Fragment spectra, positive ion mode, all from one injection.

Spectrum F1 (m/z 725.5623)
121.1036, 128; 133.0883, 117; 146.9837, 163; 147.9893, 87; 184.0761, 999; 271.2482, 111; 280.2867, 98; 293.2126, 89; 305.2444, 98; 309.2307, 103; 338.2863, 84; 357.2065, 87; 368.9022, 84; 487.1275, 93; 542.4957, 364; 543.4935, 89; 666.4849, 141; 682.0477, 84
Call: Tentative composition C41H78N2O6P+. RT 532 s.
Peak assignments: 666.4849 C38H69NO6P+ loss of C3H9N; 542.4957 C36H64NO2+ loss of C5H14NO4P; 338.2863 C24H36N+; 184.0761 C12H10NO+; 146.9837 C4H4O4P+

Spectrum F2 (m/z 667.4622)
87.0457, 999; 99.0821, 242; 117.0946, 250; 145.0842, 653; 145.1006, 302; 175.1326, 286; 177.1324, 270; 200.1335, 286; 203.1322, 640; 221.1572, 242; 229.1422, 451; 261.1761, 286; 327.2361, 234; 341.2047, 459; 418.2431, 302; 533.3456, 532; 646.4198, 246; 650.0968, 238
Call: By mass alone: 99.0821 C6H11O+, 87.0457 C4H7O2+. RT 553 s.

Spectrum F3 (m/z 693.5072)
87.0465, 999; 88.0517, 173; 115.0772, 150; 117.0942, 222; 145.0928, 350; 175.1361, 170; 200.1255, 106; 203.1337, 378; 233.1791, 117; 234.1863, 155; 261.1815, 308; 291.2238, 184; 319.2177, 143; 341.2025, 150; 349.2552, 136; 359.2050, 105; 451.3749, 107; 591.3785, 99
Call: No annotation. RT 562 s.

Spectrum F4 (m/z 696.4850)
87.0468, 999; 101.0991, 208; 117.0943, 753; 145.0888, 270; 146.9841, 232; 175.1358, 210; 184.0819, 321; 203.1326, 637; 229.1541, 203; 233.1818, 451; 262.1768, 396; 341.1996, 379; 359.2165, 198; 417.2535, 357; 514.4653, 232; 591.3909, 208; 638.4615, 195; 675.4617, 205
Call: Unknown. RT 562 s.

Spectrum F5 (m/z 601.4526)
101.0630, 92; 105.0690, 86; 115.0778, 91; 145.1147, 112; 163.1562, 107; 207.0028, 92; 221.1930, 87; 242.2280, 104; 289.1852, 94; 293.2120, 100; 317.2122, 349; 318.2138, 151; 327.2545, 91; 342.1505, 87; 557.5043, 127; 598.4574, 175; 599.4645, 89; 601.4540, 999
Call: By mass alone: 163.1562 C6H19N4O+. RT 590 s.

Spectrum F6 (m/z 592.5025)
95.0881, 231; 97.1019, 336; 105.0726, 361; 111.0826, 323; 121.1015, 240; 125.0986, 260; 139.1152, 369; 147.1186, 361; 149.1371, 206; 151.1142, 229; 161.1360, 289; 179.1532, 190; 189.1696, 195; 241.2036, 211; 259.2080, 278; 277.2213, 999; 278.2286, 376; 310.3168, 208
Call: By mass alone: 121.1015 C9H13+, 97.1019 C7H13+. RT 593 s.

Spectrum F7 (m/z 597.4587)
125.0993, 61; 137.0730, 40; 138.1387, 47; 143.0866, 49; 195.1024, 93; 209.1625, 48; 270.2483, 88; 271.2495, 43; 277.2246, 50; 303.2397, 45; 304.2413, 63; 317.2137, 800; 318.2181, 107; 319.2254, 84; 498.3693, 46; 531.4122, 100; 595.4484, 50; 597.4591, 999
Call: Tentative composition C31H65O10+. This spectrum alone may not be enough to confirm it. RT 596 s.
Chance of each structure for C31H64O10 [M+H]+: CCCCOC(C)COC(C)COC(C)COC(C)COC(C)COC(C)COC(C)COC(C)COC(C)CO 7%; CCCCOCC(C)OCC(C)OCC(C)OCC(C)OCC(C)OCC(C)OCC(C)OCC(C)OCC(C)O 7%; something else 86%
Peak assignments: 597.4591 C31H65O10+ (precursor); 319.2254 C20H31O3+; 317.2137 C20H29O3+; 195.1024 C11H15O3+; 143.0866 C11H11+

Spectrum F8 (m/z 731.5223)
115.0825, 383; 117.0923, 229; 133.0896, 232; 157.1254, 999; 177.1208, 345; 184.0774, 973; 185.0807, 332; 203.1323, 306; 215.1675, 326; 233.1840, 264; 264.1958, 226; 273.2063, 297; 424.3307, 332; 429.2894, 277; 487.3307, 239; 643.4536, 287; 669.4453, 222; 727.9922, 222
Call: By mass alone: 117.0923 C6H13O2+. RT 601 s.

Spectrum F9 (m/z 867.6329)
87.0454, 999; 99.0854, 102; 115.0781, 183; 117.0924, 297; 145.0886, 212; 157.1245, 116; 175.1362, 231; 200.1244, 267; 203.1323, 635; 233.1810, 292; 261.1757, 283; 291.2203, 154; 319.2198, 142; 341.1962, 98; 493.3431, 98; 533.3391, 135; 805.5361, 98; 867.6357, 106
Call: By mass alone: 117.0924 C6H13O2+, 87.0454 C4H7O2+. RT 611 s.

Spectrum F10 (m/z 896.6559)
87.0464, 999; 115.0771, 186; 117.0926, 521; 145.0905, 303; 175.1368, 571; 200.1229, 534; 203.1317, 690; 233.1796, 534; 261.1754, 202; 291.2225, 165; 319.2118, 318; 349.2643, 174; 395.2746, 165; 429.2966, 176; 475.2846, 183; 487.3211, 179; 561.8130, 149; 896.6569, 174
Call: By mass alone: 117.0926 C6H13O2+, 115.0771 C6H11O2+. RT 620 s.

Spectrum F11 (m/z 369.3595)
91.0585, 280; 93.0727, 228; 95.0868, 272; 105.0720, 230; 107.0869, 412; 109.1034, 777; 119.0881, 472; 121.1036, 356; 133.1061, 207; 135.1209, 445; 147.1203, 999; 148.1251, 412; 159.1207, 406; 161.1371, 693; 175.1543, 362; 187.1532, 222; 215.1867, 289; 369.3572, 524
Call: By mass alone: 107.0869 C8H11+, 95.0868 C7H11+. RT 623 s.

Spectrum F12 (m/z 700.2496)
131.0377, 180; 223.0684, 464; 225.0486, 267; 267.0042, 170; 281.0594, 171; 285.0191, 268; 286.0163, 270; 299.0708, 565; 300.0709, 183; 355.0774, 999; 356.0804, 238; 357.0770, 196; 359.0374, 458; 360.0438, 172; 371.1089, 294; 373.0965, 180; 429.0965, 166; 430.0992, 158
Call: Candidate ion formulas, none certain: C31H42NO17+ 0.14. RT 633 s.

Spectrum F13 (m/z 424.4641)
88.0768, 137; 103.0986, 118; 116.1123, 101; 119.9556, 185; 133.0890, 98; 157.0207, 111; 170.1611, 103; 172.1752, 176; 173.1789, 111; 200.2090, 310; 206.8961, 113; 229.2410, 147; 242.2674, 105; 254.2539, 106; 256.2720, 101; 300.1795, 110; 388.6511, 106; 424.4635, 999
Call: By mass alone: 103.0986 C3H11N4+, 88.0768 C4H10NO+. RT 642 s.

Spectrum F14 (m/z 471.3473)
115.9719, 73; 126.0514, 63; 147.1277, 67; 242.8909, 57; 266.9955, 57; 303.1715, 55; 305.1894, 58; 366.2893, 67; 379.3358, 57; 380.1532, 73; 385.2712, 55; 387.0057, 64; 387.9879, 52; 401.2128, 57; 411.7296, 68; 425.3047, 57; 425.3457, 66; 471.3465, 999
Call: Tentative composition C30H47O4+. RT 752 s.

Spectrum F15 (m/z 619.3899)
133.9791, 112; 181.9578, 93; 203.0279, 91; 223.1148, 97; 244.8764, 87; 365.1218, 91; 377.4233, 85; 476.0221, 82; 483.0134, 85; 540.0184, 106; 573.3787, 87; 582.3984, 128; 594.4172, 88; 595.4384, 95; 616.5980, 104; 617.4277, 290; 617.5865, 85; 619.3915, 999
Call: Neutral losses: CH2O2 to 573.3787. RT 799 s.

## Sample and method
Organism or sample type: Homo sapiens
Instrument: maXis
Sample metadata: material: breast milk; method: C18 RP-UHPLC, positive mode, maXis Impact; extract: 80% methanol
Dataset: Breast Milk metabolomics - Solvent Screen - take 2
